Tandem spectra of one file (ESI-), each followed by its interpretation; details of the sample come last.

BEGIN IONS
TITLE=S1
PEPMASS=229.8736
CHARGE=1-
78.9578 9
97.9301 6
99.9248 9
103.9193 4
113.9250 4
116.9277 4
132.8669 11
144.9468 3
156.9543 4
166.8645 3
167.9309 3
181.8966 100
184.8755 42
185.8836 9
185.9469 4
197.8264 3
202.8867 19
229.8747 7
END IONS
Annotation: Reads as inorganic or metal-containing ion. Observed at 1.3 min. Energy setting: 40.

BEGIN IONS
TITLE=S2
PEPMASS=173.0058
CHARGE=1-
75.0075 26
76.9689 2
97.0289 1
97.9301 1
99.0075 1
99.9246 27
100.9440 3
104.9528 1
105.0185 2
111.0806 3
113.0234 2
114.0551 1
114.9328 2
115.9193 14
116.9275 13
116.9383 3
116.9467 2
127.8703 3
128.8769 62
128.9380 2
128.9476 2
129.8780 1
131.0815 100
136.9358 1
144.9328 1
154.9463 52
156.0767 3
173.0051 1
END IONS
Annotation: Reads as inorganic or metal-containing ion. The spectrum may be mixed. Observed at 1.3 min. Energy setting: 40.

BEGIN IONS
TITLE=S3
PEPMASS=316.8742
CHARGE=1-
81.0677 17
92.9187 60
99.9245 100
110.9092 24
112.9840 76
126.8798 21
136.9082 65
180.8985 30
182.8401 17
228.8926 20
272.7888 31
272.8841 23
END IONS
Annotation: Reads as inorganic or metal-containing ion. The spectrum may be mixed. Observed at 1.3 min. Energy setting: 40.

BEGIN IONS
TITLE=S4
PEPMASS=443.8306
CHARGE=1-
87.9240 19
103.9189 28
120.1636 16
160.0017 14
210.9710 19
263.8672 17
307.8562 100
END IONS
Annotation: Reads as inorganic or metal-containing ion. Observed at 1.3 min. Energy setting: 40.

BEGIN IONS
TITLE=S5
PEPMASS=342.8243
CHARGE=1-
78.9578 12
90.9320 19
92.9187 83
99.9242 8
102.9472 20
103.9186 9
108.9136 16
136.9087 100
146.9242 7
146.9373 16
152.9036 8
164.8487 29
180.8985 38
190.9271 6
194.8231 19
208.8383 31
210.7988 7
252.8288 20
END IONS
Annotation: Reads as inorganic or metal-containing ion. Observed at 1.3 min. Energy setting: 40.

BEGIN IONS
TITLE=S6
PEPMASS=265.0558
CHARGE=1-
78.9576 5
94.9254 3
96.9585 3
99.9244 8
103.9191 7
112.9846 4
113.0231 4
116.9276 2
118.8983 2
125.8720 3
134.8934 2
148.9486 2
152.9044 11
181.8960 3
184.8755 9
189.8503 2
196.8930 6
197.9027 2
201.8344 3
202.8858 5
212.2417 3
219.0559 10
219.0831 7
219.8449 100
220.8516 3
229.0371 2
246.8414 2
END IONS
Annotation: Reads as inorganic or metal-containing ion. The spectrum may be mixed. Observed at 1.3 min. Energy setting: 40.

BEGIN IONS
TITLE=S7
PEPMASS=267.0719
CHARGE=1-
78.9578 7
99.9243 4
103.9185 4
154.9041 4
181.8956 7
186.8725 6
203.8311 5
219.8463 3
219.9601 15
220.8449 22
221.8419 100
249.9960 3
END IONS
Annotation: Reads as inorganic or metal-containing ion. Observed at 1.3 min. Energy setting: 40.

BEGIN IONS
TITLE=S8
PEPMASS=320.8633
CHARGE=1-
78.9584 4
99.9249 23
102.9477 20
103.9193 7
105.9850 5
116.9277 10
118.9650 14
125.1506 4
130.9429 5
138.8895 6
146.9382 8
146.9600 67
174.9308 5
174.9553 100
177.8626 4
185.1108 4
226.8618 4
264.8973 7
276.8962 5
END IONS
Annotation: Reads as inorganic or metal-containing ion. The spectrum may be mixed. Observed at 1.3 min. Energy setting: 40.

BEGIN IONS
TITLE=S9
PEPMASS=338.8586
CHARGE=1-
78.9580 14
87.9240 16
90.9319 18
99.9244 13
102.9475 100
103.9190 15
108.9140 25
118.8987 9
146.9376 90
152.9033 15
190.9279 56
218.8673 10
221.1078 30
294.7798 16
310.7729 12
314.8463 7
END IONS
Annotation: Reads as inorganic or metal-containing ion. Observed at 1.3 min. Energy setting: 40.

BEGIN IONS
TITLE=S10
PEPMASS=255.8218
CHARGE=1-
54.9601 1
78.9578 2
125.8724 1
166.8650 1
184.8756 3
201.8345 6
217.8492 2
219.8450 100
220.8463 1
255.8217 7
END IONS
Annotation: Reads as inorganic or metal-containing ion. Observed at 1.3 min. Energy setting: 40.

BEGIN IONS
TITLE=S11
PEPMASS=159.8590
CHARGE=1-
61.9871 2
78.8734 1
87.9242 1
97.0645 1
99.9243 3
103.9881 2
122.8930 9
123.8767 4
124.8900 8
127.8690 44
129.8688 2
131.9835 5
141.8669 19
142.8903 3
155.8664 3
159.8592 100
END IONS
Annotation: Reads as inorganic or metal-containing ion. Observed at 1.3 min. Energy setting: 40.

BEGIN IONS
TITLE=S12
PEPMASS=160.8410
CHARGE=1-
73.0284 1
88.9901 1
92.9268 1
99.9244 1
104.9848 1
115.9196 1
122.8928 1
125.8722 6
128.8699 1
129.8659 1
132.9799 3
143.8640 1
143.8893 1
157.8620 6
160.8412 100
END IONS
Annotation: Reads as inorganic or metal-containing ion. Observed at 1.3 min. Energy setting: 40.

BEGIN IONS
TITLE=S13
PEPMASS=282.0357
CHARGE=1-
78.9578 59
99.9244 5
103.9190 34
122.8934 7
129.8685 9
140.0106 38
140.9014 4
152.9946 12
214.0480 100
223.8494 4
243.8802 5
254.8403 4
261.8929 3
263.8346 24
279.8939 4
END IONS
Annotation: Likely glycerol-3-phosphoethanolamine, NCCOP(=O)(O)OCC(O)CO (C5H14NO6P, [M-H+HCOONa]-). Likely class: Glycerophospholipids. This ion alone may not settle the call. Observed at 1.3 min. Energy setting: 40.

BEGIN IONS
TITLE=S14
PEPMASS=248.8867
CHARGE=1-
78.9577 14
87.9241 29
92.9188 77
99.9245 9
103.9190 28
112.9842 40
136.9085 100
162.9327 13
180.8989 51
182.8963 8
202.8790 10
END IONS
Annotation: Reads as inorganic or metal-containing ion. The spectrum may be mixed. Observed at 1.3 min. Energy setting: 40.

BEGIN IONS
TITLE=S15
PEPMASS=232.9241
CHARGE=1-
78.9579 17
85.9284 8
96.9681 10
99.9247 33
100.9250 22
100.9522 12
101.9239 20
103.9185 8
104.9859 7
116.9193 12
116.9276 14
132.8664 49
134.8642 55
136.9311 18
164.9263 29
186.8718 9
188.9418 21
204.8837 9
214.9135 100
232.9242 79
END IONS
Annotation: Reads as inorganic or metal-containing ion. The spectrum may be mixed. Observed at 1.3 min. Energy setting: 40.

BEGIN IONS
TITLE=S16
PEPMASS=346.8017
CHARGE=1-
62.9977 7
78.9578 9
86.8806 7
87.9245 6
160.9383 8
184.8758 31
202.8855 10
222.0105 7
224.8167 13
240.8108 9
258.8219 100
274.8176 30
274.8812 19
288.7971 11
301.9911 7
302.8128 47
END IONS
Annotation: Reads as inorganic or metal-containing ion. Observed at 1.3 min. Energy setting: 40.

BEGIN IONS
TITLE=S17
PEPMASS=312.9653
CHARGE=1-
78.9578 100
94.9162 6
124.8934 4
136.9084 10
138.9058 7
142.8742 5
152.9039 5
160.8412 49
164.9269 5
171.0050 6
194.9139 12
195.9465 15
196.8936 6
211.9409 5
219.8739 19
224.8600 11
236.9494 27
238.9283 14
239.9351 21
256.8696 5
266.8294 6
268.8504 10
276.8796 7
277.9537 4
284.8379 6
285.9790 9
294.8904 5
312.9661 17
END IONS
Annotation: Reads as inorganic or metal-containing ion. Observed at 1.3 min. Energy setting: 40.

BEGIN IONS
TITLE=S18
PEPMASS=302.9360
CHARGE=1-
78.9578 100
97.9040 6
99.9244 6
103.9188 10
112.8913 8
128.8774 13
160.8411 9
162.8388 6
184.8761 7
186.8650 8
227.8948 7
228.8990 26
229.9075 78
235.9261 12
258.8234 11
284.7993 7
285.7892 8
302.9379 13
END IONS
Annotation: Reads as inorganic or metal-containing ion. Observed at 1.3 min. Energy setting: 40.

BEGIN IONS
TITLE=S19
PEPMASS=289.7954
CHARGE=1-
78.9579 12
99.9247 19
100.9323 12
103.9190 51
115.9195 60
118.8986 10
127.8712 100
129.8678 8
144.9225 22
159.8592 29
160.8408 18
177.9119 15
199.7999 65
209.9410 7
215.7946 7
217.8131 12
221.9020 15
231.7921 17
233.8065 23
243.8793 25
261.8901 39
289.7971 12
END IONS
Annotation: Reads as inorganic or metal-containing ion. Observed at 1.3 min. Energy setting: 40.

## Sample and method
Source: Edwardsiella tarda
Instrument: Agilent 6470A
Treatment: exogenous L-arginine
Medium: M9 minimal medium
Strain: ATCC 15947
Material: Bacterial cells
Time: 5 h
Sample metadata: sample source: Wild-type
Data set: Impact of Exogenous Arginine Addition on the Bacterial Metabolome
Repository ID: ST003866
